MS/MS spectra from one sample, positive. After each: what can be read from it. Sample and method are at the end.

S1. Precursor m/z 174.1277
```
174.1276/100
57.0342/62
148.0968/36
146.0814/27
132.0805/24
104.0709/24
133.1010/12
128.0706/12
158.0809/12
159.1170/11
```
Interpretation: Best ion formula, uncertain: C12H16N+. Eluted at 364 s.

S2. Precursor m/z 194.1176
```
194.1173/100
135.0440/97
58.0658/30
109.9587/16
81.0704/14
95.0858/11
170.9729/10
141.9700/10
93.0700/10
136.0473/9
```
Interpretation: Likely formula C11H15NO2 ([M+H]+, ion C11H16NO2+). Eluted at 366 s.
Peak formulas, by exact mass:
m/z 194.1173 C11H16NO2+ (precursor)
m/z 135.0440 C8H7O2+ (C3H9N lost)
m/z 95.0858 C7H11+ (C4H5NO2 lost)
m/z 93.0700 C7H9+ (C4H7NO2 lost)
m/z 81.0704 C6H9+ (C5H7NO2 lost)
m/z 58.0658 C3H8N+ (C8H8O2 lost)

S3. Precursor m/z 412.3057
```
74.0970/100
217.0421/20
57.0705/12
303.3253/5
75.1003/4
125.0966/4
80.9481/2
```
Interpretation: Best ion formula, uncertain: C23H42NO5+. Eluted at 368 s.
Peak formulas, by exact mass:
m/z 74.0970 C4H12N+
m/z 57.0705 C4H9+

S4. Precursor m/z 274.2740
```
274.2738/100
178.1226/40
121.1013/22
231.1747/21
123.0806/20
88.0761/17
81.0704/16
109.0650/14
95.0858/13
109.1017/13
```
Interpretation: Best ion formula, uncertain: C16H36NO2+. Eluted at 370 s.

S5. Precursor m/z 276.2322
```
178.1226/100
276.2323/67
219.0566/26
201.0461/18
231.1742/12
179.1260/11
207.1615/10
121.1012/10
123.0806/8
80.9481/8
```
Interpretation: Candidate ion formulas, none certain: C18H30NO+ 0.59. If right, neutral C18H29NO, [M+H]+. Assuming C18H30NO+: main product ions: 231.1742 C16H23O+, 178.1226 C11H16NO+, 123.0806 C8H11O+. Mass differences fit C2H7N to 231.1742. Eluted at 373 s.

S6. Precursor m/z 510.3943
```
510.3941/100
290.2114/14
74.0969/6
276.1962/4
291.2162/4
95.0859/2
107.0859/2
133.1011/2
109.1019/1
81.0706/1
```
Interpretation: Candidate ion formulas, none certain: C33H52NO3+ 0.80. Assuming C33H52NO3+: main product ions: 290.2114 C18H28NO2+, 276.1962 C17H26NO2+, 109.1019 C8H13+, 107.0859 C8H11+, 95.0859 C7H11+, 81.0706 C6H9+, 74.0969 C4H12N+. Eluted at 375 s.

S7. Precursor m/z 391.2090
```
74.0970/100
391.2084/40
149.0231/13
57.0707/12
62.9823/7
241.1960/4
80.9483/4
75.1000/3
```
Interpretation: Best ion formula, uncertain: C20H32NaO6+. Another ion of the same compound would help confirm this. Much of the strong signal is not assigned to this ion. Eluted at 376 s.

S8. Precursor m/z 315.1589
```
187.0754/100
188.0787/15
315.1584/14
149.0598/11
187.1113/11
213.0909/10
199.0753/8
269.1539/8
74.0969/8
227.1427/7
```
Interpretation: [M+H]+ of C19H22O4; best candidate, uncertain: CC(=O)c1ccc2c(c1)C(=O)CC1C(C)(C(=O)O)CCCC21C. Class: Prenol lipids. Eluted at 376 s.
Candidates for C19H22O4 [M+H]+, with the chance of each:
0.56 CC(=O)c1ccc2c(c1)C(=O)CC1C(C)(C(=O)O)CCCC21C
0.44 not listed
Peak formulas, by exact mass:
m/z 315.1584 C19H23O4+ (precursor)
m/z 269.1539 C18H21O2+ (CH2O2 lost)
m/z 227.1427 C16H19O+ (C3H4O3 lost)
m/z 213.0909 C14H13O2+ (C5H10O2 lost)
m/z 199.0753 C13H11O2+ (C6H12O2 lost)
m/z 187.1113 C13H15O+ (C6H8O3 lost)
m/z 187.0754 C12H11O2+ (C7H12O2 lost)
m/z 149.0598 C9H9O2+ (C10H14O2 lost)

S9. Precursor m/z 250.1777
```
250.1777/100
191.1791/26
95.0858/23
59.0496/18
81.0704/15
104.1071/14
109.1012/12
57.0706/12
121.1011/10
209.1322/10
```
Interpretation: Ion formula C13H25NNaO2+; adduct and structure open. Another ion of the same compound would help confirm this. Eluted at 376 s.
Peak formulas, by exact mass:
m/z 250.1777 C13H25NNaO2+ (precursor)
m/z 109.1012 C8H13+ (C5H12NNaO2 lost)
m/z 104.1071 C5H14NO+ (C8H11NaO lost)
m/z 95.0858 C7H11+ (C6H14NNaO2 lost)
m/z 81.0704 C6H9+ (C7H16NNaO2 lost)
m/z 59.0496 C3H7O+ (C10H18NNaO lost)
m/z 57.0706 C4H9+ (C9H16NNaO2 lost)

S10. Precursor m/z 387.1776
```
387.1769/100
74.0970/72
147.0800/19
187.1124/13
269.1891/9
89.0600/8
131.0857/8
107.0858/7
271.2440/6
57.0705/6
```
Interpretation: Likely formula C20H28O6 ([M+Na]+, ion C20H28NaO6+). Eluted at 379 s.

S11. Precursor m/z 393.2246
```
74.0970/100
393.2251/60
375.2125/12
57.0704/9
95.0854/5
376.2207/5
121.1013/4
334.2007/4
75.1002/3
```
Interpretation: Best ion formula, uncertain: C20H34NaO6+. Another ion of the same compound would help confirm this. Much of the strong signal is not assigned to this ion. Eluted at 381 s.

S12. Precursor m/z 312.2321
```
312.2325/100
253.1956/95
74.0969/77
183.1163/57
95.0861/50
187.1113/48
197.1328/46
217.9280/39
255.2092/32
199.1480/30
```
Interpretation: Best ion formula, uncertain: C21H30NO+. Eluted at 383 s.
Candidates, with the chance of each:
0.06 Golexanolone, C#CC1(O)CCC2(C)C(CCC3C4CCC(=NO)C4(C)CCC32)C1 as [M+H-H2O]+
0.04 CC12CCC(O)CC1=CCC1C2CCC2(C)C(C#N)C3CC3C12 as [M+H]+
0.90 not listed
Peak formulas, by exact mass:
m/z 312.2325 C21H30NO+ (precursor)
m/z 253.1956 C19H25+ (C2H5NO lost)
m/z 199.1480 C15H19+ (C6H11NO lost)
m/z 197.1328 C15H17+ (C6H13NO lost)
m/z 187.1113 C13H15O+ (C8H15N lost)
m/z 183.1163 C14H15+ (C7H15NO lost)
m/z 95.0861 C7H11+
m/z 74.0969 C4H12N+

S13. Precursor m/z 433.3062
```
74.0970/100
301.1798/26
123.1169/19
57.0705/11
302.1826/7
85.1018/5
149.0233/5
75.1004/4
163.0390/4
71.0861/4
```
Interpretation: Best ion formula, uncertain: C25H41N2O4+. Another ion of the same compound would help confirm this. Eluted at 383 s.
Peak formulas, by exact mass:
m/z 301.1798 C19H25O3+ (C6H16N2O lost)
m/z 149.0233 C8H5O3+
m/z 123.1169 C9H15+
m/z 85.1018 C6H13+
m/z 74.0970 C4H12N+
m/z 57.0705 C4H9+

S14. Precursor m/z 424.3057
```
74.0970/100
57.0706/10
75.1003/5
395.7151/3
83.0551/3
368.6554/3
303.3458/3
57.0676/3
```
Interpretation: Best ion formula, uncertain: C24H42NO5+. Eluted at 384 s.
Peak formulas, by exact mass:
m/z 74.0970 C4H12N+
m/z 57.0706 C4H9+

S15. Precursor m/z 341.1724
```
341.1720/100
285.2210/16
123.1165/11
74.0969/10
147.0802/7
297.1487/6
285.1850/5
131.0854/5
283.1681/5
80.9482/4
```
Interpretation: Ion formula C19H26NaO4+; adduct and structure open. Another ion of the same compound would help confirm this. Eluted at 385 s.
Peak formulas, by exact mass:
m/z 341.1720 C19H26NaO4+ (precursor)
m/z 283.1681 C17H24NaO2+ (C2H2O2 lost)
m/z 147.0802 C10H11O+ (C9H15NaO3 lost)
m/z 131.0854 C10H11+
m/z 123.1165 C9H15+

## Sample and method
Source given for the study: environmental samples
Instrument: Q Exactive HF
Preparation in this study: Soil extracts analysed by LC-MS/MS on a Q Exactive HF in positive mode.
Material: forest soil
Setting: forest
Method: positive mode LC-MS/MS, Q Exactive HF
Study: Tuebingen Forest Soil Meta-Metabolome
